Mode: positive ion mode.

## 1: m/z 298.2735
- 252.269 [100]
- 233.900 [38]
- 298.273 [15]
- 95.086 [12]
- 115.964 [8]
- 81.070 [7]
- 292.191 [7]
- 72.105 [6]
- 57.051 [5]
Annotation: C18H36NO2+; most likely C18H35NO2 as [M+H]+. No structure assigned. Elutes at 5.9 min.
Peaks: 81.070: C6H9+; 95.086: C7H11+; 252.269: C17H34N+ loss of CH2O2; 298.273: precursor

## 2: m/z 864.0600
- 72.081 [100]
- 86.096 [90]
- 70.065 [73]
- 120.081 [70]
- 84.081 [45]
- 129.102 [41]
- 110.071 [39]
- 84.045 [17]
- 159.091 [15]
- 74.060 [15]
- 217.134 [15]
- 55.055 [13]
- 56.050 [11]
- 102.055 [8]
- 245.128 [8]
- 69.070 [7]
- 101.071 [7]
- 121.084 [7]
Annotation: Fragments with one fitting formula: 129.102 C6H13N2O+, 120.081 C8H10N+, 110.071 C5H8N3+, 102.055 C4H8NO2+, 101.071 C4H9N2O+, 86.096 C5H12N+, 84.081 C5H10N+, 84.045 C4H6NO+, 74.060 C3H8NO+, 72.081 C4H10N+, 70.065 C4H8N+, 69.070 C5H9+, 56.050 C3H6N+, 55.055 C4H7+. Often a marker: 120.081 (phenylalanine immonium), 110.071 (histidine immonium), 86.096 (leucine or isoleucine immonium); isomers are possible. No formula scored well. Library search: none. Elutes at 4.5 min.

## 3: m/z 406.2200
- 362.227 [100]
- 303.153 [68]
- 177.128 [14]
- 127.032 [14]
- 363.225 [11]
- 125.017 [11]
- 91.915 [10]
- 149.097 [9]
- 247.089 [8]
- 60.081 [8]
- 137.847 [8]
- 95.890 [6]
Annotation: The ion is C20H33NNaO6+. Another ion of the same compound would help confirm this. Elutes at 4.2 min.

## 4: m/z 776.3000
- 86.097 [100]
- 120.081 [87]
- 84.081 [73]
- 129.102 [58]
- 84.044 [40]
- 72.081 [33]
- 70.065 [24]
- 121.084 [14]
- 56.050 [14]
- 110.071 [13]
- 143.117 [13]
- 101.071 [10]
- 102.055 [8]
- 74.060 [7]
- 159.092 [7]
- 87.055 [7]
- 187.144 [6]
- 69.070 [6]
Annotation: Fragments with one fitting formula: 159.092 C10H11N2+, 129.102 C6H13N2O+, 120.081 C8H10N+, 110.071 C5H8N3+, 102.055 C4H8NO2+, 101.071 C4H9N2O+, 87.055 C3H7N2O+, 86.097 C5H12N+, 84.081 C5H10N+, 84.044 C4H6NO+, 74.060 C3H8NO+, 72.081 C4H10N+, 70.065 C4H8N+, 69.070 C5H9+, 56.050 C3H6N+. Often a marker: 120.081 (phenylalanine immonium), 86.097 (leucine or isoleucine immonium), 84.081 (lysine or pipecolate immonium); isomers are possible. No formula scored well. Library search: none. Elutes at 4.1 min.

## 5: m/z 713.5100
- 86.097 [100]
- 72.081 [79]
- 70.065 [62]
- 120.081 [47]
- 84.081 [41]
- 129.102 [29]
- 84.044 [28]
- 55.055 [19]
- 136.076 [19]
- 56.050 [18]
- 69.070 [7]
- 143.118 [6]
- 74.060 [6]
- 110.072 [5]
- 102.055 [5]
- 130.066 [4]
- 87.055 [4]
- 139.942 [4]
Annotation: Fragments with one fitting formula: 143.118 C7H15N2O+, 136.076 C8H10NO+, 129.102 C6H13N2O+, 120.081 C8H10N+, 110.072 C5H8N3+, 86.097 C5H12N+, 84.081 C5H10N+, 84.044 C4H6NO+, 74.060 C3H8NO+, 72.081 C4H10N+, 70.065 C4H8N+, 69.070 C5H9+, 56.050 C3H6N+, 55.055 C4H7+. Often a marker: 136.076 (tyrosine immonium), 120.081 (phenylalanine immonium), 86.097 (leucine or isoleucine immonium); isomers are possible. Tentative formulas, best first: C42H69N2O7+ (score 0.32, explains 93%). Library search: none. Elutes at 4.7 min.

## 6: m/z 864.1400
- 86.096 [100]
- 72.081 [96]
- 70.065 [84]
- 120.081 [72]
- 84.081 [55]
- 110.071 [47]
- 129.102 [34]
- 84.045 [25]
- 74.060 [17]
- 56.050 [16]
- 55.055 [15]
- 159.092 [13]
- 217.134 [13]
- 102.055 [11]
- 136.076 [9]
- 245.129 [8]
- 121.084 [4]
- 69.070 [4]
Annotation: Fragments with one fitting formula: 159.092 C10H11N2+, 136.076 C8H10NO+, 129.102 C6H13N2O+, 120.081 C8H10N+, 110.071 C5H8N3+, 102.055 C4H8NO2+, 86.096 C5H12N+, 84.081 C5H10N+, 84.045 C4H6NO+, 74.060 C3H8NO+, 72.081 C4H10N+, 70.065 C4H8N+, 56.050 C3H6N+, 55.055 C4H7+. Often a marker: 120.081 (phenylalanine immonium), 110.071 (histidine immonium), 86.096 (leucine or isoleucine immonium); isomers are possible. No formula scored well. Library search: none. Elutes at 4.5 min.

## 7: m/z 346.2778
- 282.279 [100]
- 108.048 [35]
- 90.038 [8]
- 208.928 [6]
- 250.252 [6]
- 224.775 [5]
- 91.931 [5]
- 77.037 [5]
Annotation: Tentative composition C19H40NO2S+. Elutes at 7.0 min.
Peaks: 90.038: C3H8NS+; 108.048: C3H10NOS+; 250.252: C17H32N+ loss of C2H8O2S; 282.279: C18H36NO+ loss of CH4OS

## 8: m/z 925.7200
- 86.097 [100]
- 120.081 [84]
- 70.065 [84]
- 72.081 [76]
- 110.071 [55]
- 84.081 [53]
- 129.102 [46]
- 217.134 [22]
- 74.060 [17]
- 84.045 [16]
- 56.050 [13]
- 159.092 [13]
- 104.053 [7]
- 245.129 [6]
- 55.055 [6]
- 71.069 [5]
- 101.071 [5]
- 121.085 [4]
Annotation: Fragments with one fitting formula: 159.092 C10H11N2+, 129.102 C6H13N2O+, 120.081 C8H10N+, 110.071 C5H8N3+, 86.097 C5H12N+, 84.081 C5H10N+, 84.045 C4H6NO+, 74.060 C3H8NO+, 72.081 C4H10N+, 70.065 C4H8N+. Often a marker: 120.081 (phenylalanine immonium), 110.071 (histidine immonium), 86.097 (leucine or isoleucine immonium); isomers are possible. No formula scored well. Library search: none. Elutes at 4.5 min.

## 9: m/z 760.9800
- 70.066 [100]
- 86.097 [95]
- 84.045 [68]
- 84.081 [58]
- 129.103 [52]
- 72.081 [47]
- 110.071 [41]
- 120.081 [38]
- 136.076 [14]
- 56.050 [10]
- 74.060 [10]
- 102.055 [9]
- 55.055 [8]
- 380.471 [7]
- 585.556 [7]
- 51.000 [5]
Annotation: Fragments with one fitting formula: 136.076 C8H10NO+, 129.103 C6H13N2O+, 120.081 C8H10N+, 110.071 C5H8N3+, 102.055 C4H8NO2+, 86.097 C5H12N+, 84.081 C5H10N+, 84.045 C4H6NO+, 74.060 C3H8NO+, 72.081 C4H10N+, 70.066 C4H8N+, 56.050 C3H6N+. Often a marker: 120.081 (phenylalanine immonium), 110.071 (histidine immonium), 86.097 (leucine or isoleucine immonium); isomers are possible. No formula scored well. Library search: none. Elutes at 4.4 min.

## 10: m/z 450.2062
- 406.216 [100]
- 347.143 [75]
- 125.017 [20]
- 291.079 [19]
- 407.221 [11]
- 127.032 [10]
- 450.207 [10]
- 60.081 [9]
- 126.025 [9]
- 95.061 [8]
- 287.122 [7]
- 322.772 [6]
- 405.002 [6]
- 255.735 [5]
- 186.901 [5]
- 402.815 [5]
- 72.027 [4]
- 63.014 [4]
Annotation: Neutral losses: CO2 to 406.216. Fragments with one fitting formula: 95.061 C5H7N2+, 60.081 C3H10N+. Tentative formulas, best first: C22H32N3O5S+ (score 0.17, explains 68%). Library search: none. Elutes at 3.4 min.

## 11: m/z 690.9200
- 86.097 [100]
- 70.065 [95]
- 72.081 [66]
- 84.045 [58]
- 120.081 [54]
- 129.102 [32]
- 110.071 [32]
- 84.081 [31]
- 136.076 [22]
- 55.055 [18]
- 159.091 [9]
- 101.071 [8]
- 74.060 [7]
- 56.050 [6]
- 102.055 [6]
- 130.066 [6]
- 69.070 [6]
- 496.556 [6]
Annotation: Fragments with one fitting formula: 159.091 C10H11N2+, 136.076 C8H10NO+, 130.066 C9H8N+, 129.102 C6H13N2O+, 120.081 C8H10N+, 110.071 C5H8N3+, 102.055 C4H8NO2+, 101.071 C4H9N2O+, 86.097 C5H12N+, 84.081 C5H10N+, 84.045 C4H6NO+, 74.060 C3H8NO+, 72.081 C4H10N+, 70.065 C4H8N+, 69.070 C5H9+, 56.050 C3H6N+, 55.055 C4H7+. Often a marker: 136.076 (tyrosine immonium), 120.081 (phenylalanine immonium), 110.071 (histidine immonium); isomers are possible. No formula scored well. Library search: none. Elutes at 4.6 min.

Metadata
Organism or sample type: Mus musculus
Mass spectrometer: Q Exactive
Study design: Mice received a single intraperitoneal dose of ampicillin, vancomycin or PBS control, and were sampled 1 and 6 days later across many body sites. The study asks how antibiotics change the metabolome of each organ. This subset covers female reproductive, kidney, bladder and adrenal tissues from plates 17-21.
Extract: methanol-water (1:1)
Method: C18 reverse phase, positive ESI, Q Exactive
Sex: female
Material: kidney
Title: ABX 3D Mouse Plates 17-21
MassIVE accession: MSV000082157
